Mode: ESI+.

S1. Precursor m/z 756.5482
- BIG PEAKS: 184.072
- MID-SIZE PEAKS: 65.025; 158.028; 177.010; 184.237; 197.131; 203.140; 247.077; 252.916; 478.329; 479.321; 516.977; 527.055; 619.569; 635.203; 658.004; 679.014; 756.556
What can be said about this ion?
A weak lead: PC 34:3, C42H78NO8P, [M+H]+. This scan alone may not settle the call. (p = 0.64). Observed at 384 s.
Assigned peaks: 247.077: C17H11O2+ | 478.329: C24H49NO6P+ | 619.569: C40H75O4+ | 756.556: C42H79NO8P+ precursor

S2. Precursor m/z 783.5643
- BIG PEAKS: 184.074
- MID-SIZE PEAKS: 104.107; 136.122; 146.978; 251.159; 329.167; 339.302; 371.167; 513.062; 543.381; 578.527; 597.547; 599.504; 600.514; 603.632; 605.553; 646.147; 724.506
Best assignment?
Tentative composition C43H80N2O8P+. (p = 0.57). Observed at 393 s.
Assigned peaks: 104.107: C5H14NO+ | 251.159: C10H23N2O5+ | 543.381: C30H56O6P+

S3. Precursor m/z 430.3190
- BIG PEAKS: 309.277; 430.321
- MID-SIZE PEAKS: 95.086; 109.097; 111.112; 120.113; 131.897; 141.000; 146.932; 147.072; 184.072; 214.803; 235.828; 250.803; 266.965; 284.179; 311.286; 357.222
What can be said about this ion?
Fragments with one fitting formula: 120.113 C4H14N3O+, 95.086 C7H11+. No confident formula. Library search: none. Observed at 454 s.

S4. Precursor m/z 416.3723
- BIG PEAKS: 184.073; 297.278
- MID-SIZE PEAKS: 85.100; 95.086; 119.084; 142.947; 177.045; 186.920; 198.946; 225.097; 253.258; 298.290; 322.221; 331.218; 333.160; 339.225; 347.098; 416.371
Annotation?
Fragments with one fitting formula: 95.086 C7H11+, 85.100 C6H13+. Tentative formulas, best first: C24H50NO4+ 0.36. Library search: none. Observed at 455 s.

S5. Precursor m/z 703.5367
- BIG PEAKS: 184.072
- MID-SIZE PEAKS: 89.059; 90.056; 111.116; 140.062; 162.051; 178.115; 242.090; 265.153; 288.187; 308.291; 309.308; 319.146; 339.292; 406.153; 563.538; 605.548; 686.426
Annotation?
Fragments with one fitting formula: 111.116 C8H15+, 90.056 C3H8NO2+, 89.059 C4H9O2+. Often a marker: 89.059 (polyethylene glycol unit); isomers are possible. Tentative formulas, best first: C38H76N2O7P+ 0.09. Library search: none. Observed at 471 s.

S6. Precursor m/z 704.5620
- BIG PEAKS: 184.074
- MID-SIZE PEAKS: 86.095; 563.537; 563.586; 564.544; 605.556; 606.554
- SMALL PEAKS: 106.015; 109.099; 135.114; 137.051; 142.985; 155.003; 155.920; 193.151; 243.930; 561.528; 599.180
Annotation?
Tentative composition C39H79NO7P+. (p = 0.57). Observed at 521 s.
Assigned peaks: 86.095: C5H12N+ | 563.537: C37H71O3+ | 605.556: C36H78O4P+ | 606.554: C35H77NO4P+

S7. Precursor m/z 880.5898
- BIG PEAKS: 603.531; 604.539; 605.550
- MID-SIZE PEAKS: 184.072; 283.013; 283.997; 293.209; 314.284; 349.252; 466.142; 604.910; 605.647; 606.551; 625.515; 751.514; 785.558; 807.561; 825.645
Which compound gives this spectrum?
Tentative composition C45H87NO13P+. (p = 0.57). Observed at 530 s.
Assigned peaks: 283.013: C15H8O4P+ | 293.209: C18H29O3+ | 314.284: C22H36N+ | 349.252: C25H33O+ | 603.531: C39H71O4+ | 605.550: C39H73O4+ | 625.515: C34H74O7P+ | 785.558: C40H82O12P+

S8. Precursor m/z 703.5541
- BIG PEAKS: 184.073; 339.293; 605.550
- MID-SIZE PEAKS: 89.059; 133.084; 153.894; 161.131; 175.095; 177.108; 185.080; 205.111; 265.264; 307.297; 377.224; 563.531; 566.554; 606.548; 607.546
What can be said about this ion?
Fragments with one fitting formula: 89.059 C4H9O2+. No confident formula. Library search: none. Observed at 564 s.

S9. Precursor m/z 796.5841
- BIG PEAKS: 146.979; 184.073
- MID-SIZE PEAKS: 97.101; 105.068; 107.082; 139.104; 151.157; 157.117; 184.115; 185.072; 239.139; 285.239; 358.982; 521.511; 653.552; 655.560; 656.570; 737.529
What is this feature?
Tentative composition C45H83NO8P+. Likely class: Glycerophospholipids. (p = 0.74). Observed at 618 s.
Assigned peaks: 97.101: C7H13+ | 239.139: C10H24O4P+ | 521.511: C38H65+ | 653.552: C43H73O4+ | 655.560: C43H75O4+ | 656.570: C39H79NO4P+

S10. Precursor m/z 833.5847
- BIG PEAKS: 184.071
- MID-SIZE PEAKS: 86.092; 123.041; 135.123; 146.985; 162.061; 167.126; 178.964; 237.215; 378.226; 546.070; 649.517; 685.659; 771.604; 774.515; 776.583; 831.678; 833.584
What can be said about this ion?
Tentative composition C48H83NO8P+. The selected precursor is its M+1 isotope peak. (p = 0.74). Observed at 645 s.

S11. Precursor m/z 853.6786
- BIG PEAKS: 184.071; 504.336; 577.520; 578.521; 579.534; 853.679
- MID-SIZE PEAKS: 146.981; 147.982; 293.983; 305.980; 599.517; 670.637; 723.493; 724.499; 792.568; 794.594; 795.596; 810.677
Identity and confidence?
Tentative composition C47H95N2NaO7P+. This ion alone may not settle the call. (p = 0.71). Observed at 799 s.
Assigned peaks: 146.981: C2H5NaO4P+ | 794.594: C44H86NNaO7P+ | 795.596: C43H85N2NaO7P+ | 853.679: C47H95N2NaO7P+ precursor

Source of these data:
Acquired on: maXis
Study design: Cultured microbial communities from cystic fibrosis sputum were grown in tubes and sectioned along an oxygen gradient. Tubes were treated with antibiotics (tobramycin) or left untreated, and sections were profiled by LC-MS.
This injection: run type: blank
Project: 3D WinCF Tubes
Keywords: cystic fibrosis
Repository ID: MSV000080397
